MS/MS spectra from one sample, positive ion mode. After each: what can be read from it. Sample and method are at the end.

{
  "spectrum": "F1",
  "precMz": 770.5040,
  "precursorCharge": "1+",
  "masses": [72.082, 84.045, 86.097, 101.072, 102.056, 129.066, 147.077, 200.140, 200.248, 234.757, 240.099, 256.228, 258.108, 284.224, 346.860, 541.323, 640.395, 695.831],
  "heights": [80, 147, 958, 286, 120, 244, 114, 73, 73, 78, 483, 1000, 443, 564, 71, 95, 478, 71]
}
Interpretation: Small ions: 147.077 C5H11N2O3+, 129.066 C5H9N2O2+, 102.056 C4H8NO2+, 101.072 C4H9N2O+, 86.097 C5H12N+. Often a marker: 86.097 (leucine or isoleucine immonium); isomers are possible. Eluted at 855 s.

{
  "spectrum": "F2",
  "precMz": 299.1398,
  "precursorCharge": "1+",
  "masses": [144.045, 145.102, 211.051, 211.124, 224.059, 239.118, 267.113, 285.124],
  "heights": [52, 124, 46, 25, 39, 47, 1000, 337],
  "ion": ["C9H6NO+", "C11H13+", "C12H7N2O2+", "", "", "C15H15N2O+", "C16H15N2O2+", "C16H17N2O3+"]
}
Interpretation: [M+H]+ of C17H18N2O3; best candidate, uncertain: COC(=O)c1nc(CC(C)C)oc1-c1c[nH]c2ccccc12. Likely class: Indoles and derivatives. Eluted at 851 s.
Structure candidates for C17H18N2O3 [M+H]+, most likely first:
  COC(=O)c1nc(CC(C)C)oc1-c1c[nH]c2ccccc12 (0.57)
  other (0.43)

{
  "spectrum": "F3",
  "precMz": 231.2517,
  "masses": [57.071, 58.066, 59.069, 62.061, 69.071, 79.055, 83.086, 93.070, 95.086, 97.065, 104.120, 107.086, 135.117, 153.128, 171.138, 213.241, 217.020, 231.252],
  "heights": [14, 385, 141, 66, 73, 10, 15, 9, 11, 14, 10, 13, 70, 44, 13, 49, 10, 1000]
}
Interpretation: Precursor loses H2O to 213.241. Eluted at 841 s.

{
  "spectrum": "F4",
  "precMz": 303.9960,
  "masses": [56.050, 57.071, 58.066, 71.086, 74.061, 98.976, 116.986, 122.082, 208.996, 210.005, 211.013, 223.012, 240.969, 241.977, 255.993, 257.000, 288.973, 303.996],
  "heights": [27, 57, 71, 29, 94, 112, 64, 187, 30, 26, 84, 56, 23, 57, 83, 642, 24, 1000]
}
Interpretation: Precursor loses CH4S to 255.993. Eluted at 845 s.

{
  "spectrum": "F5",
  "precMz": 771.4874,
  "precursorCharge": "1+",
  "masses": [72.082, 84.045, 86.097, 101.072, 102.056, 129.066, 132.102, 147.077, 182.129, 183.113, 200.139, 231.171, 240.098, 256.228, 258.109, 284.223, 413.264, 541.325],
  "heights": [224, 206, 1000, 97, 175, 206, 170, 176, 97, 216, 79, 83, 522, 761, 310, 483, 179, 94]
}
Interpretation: Small ions: 147.077 C5H11N2O3+, 132.102 C6H14NO2+, 129.066 C5H9N2O2+, 102.056 C4H8NO2+, 101.072 C4H9N2O+, 86.097 C5H12N+, 84.045 C4H6NO+. Often a marker: 86.097 (leucine or isoleucine immonium), 84.045 (glutamate or glutamine fragment); isomers are possible. Eluted at 877 s.

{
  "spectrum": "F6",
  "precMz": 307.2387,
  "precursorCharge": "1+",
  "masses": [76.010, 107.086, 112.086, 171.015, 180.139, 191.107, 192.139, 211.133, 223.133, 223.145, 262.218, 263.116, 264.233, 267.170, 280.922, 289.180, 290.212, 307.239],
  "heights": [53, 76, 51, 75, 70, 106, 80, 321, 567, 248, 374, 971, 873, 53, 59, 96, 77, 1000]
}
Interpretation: Best ion formula, uncertain: C18H31N2O2+. Eluted at 862 s.

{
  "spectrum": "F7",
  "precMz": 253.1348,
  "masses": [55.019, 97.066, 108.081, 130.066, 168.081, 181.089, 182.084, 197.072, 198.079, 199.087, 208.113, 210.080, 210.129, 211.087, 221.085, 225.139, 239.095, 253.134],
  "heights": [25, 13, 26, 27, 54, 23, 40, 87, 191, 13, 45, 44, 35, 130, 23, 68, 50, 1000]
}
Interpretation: Formula candidates: C16H17N2O+ (score 0.85, explains 90%). The first would be C16H16N2O as [M+H]+. Under C16H17N2O+: peaks explained: 225.139 C15H17N2+, 211.087 C13H11N2O+, 210.129 C15H16N+, 208.113 C15H14N+, 199.087 C12H11N2O+, 197.072 C12H9N2O+, 168.081 C12H10N+, 130.066 C9H8N+, 108.081 C7H10N+, 97.066 C6H9O+, 55.019 C3H3O+. Precursor loses CO to 225.139, C3H6 to 211.087, CH3NO to 208.113, C4H8 to 197.072. Eluted at 872 s.

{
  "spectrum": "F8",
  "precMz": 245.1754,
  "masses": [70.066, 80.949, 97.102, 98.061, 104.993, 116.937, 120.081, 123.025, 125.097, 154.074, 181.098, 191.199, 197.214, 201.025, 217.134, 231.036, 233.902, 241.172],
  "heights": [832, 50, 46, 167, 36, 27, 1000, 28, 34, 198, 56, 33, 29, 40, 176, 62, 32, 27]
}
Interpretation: Small ions: 120.081 C8H10N+. Often a marker: 120.081 (phenylalanine immonium); isomers are possible. Eluted at 860 s.

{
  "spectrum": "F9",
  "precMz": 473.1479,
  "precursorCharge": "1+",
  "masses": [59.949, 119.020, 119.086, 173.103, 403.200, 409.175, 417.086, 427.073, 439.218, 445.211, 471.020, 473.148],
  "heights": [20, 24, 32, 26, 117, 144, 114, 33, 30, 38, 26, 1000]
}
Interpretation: Precursor loses C4H8 to 417.086. Small ions: 119.086 C9H11+. Eluted at 882 s.

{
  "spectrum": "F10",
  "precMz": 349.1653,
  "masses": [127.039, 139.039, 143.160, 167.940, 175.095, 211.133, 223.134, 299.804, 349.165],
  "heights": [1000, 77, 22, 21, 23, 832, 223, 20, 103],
  "ion": ["C6H7O3+", "C7H7O3+", "", "", "", "C12H19O3+", "C13H19O3+", "", "C19H25O6+ precursor"]
}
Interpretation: Best ion formula, uncertain: C19H25O6+. Eluted at 910 s.
Structure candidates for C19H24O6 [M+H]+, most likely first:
  CCCCCCC(c1c(O)cc(C)oc1=O)c1c(O)cc(C)oc1=O (0.20)
  4-[7-(2,3,4-trihydroxyphenyl)heptyl]benzene-1,2,3-triol, Oc1ccc(CCCCCCCc2ccc(O)c(O)c2O)c(O)c1O (0.08)
  other (0.72)

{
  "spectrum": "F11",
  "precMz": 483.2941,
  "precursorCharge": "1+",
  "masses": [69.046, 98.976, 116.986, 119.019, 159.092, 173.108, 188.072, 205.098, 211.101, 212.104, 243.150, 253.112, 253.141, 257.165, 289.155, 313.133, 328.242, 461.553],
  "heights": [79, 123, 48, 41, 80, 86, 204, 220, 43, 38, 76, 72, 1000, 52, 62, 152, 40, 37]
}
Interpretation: Small ions: 173.108 C11H13N2+, 159.092 C10H11N2+. Eluted at 840 s.

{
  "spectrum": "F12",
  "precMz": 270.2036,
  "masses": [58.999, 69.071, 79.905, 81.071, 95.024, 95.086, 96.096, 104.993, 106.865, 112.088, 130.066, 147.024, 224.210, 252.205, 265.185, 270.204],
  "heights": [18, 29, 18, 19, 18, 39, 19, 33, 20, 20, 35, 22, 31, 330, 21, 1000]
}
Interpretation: Unassigned. Eluted at 900 s.

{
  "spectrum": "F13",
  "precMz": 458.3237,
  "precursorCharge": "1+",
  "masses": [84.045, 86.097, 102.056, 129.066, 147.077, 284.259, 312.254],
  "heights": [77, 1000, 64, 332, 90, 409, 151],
  "ion": ["C4H6NO+", "C5H12N+", "C4H8NO2+", "C5H9N2O2+", "C5H11N2O3+", "C17H34NO2+", "C18H34NO3+"]
}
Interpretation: Best ion formula, uncertain: C23H44N3O6+. Eluted at 864 s.

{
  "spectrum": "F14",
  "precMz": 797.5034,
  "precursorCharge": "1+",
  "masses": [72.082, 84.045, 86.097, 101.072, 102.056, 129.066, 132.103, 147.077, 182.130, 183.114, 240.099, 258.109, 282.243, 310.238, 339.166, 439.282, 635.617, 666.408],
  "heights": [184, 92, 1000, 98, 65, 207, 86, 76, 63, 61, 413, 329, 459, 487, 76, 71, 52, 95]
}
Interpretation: Small ions: 147.077 C5H11N2O3+, 132.103 C6H14NO2+, 129.066 C5H9N2O2+, 102.056 C4H8NO2+, 101.072 C4H9N2O+, 86.097 C5H12N+, 84.045 C4H6NO+. Often a marker: 86.097 (leucine or isoleucine immonium); isomers are possible. Eluted at 893 s.

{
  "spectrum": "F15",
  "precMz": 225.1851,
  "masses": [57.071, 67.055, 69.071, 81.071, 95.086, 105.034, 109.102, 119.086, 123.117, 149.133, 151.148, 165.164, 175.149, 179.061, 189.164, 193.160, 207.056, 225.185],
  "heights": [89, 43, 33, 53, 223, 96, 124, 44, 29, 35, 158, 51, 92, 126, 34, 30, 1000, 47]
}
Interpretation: Best ion formula, uncertain: C14H25O2+. Eluted at 902 s.

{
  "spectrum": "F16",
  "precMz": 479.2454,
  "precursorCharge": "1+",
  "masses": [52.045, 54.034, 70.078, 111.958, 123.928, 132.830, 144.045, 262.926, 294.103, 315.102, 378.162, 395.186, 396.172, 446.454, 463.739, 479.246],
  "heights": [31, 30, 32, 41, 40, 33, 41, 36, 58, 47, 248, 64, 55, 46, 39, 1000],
  "ion": ["", "C3H4N+", "", "", "", "", "C9H6NO+", "", "C20H12N3+", "C19H13N3O2+•", "C25H20N3O+", "", "C25H22N3O2+", "", "", "C30H31N4O2+ precursor"]
}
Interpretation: Best ion formula, uncertain: C30H31N4O2+. Eluted at 840 s.

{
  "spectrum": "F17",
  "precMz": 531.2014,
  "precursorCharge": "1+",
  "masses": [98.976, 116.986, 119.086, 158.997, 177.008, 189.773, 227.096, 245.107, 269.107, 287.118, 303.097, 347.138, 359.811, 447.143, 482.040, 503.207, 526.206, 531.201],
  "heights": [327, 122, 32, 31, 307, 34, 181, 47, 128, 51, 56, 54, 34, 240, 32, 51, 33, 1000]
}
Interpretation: Precursor loses CO to 503.207. Small ions: 119.086 C9H11+. Eluted at 841 s.

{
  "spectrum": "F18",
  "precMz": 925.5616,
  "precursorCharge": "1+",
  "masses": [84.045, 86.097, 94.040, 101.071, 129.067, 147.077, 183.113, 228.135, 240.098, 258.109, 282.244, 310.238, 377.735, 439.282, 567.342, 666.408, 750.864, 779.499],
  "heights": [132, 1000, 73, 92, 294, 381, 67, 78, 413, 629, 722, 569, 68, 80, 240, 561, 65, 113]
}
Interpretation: Small ions: 147.077 C5H11N2O3+, 129.067 C5H9N2O2+, 101.071 C4H9N2O+, 86.097 C5H12N+, 84.045 C4H6NO+. Often a marker: 86.097 (leucine or isoleucine immonium); isomers are possible. Eluted at 894 s.

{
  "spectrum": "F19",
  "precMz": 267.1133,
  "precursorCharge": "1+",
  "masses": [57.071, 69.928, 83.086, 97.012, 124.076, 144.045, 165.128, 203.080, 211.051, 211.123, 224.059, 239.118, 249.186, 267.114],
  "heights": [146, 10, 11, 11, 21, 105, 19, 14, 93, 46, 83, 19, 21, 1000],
  "ion": ["C4H9+", "", "", "", "C7H10NO+", "C9H6NO+", "", "", "C12H7N2O2+", "C14H15N2+", "C13H8N2O2+•", "C15H15N2O+", "", "C16H15N2O2+ precursor"]
}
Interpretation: Best ion formula, uncertain: C16H15N2O2+. Eluted at 850 s.

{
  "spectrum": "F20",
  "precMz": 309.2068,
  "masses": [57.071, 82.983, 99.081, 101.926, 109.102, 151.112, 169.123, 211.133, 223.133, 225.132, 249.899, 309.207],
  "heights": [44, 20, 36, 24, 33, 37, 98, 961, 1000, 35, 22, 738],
  "ion": ["C4H9+", "", "", "", "", "", "C10H17O2+", "C12H19O3+", "C13H19O3+", "", "", "C18H29O4+ precursor"]
}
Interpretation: Likely formula C18H28O4 ([M+H]+, ion C18H29O4+). Eluted at 887 s.

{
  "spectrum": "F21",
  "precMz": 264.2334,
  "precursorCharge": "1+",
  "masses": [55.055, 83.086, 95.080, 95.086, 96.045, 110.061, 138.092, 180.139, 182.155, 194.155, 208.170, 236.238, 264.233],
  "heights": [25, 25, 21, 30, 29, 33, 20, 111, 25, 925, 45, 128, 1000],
  "ion": ["", "", "", "", "", "", "", "C11H18NO+", "", "C12H20NO+", "C13H22NO+", "C16H30N+", "C17H30NO+ precursor"]
}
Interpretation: Likely formula C17H29NO ([M+H]+, ion C17H30NO+). Eluted at 899 s.

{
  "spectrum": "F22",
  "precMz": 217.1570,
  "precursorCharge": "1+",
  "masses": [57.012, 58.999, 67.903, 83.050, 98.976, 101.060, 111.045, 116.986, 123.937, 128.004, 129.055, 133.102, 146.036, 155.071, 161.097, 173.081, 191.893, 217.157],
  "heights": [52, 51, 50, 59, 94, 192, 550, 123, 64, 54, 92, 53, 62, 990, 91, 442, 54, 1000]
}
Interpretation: Ion formula C13H22NaO+; adduct and structure open. Another ion of the same compound would help confirm this. Much of the strong signal is not assigned to this ion. Eluted at 846 s.

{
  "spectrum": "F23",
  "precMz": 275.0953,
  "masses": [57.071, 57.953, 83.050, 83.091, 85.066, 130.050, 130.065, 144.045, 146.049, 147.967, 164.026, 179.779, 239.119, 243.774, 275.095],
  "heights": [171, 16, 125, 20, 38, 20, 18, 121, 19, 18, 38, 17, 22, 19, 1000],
  "ion": ["C4H9+", "", "C5H7O+", "", "C5H9O+", "", "C9H8N+", "C9H6NO+", "", "", "C9H7ClN+", "", "C15H15N2O+", "", "C15H16ClN2O+ precursor"]
}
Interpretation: Likely formula C15H15ClN2O ([M+H]+, ion C15H16ClN2O+). Eluted at 881 s.

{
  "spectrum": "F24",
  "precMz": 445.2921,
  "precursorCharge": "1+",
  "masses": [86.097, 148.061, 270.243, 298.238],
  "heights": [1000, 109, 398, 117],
  "ion": ["C5H12N+", "C5H10NO4+", "C16H32NO2+", "C17H32NO3+"]
}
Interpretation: Best ion formula, uncertain: C22H41N2O7+. Eluted at 847 s.

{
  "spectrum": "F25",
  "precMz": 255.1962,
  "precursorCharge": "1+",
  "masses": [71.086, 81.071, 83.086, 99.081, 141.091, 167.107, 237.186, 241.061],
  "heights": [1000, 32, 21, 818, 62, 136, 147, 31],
  "ion": ["C5H11+", "", "", "C6H11O+", "C8H13O2+", "C10H15O2+", "C15H25O2+", ""]
}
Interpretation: [M+H]+ of C15H26O3; best candidate, uncertain: pentadecane-6,8,10-trione, CCCCCC(=O)CC(=O)CC(=O)CCCCC. Likely class: Organooxygen compounds. Eluted at 905 s.
Structure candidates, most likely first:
  pentadecane-6,8,10-trione, CCCCCC(=O)CC(=O)CC(=O)CCCCC as [M+H]+ (0.58)
  2-hexanoyloxypropyl hexanoate, CCCCCC(=O)OCC(C)OC(=O)CCCCC as [M+H-H2O]+ (0.05)
  other (0.37)

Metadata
Organism: Pseudomonas plecoglossicida
Mass spectrometer: Q Exactive
Preparation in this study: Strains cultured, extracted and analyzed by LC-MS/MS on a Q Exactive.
Sample: strain: YNA158
Data set: Tiny Earth JGI strains Batch 1
Keywords: Tiny Earth, JGI, Antibiotic Discovery
Accession: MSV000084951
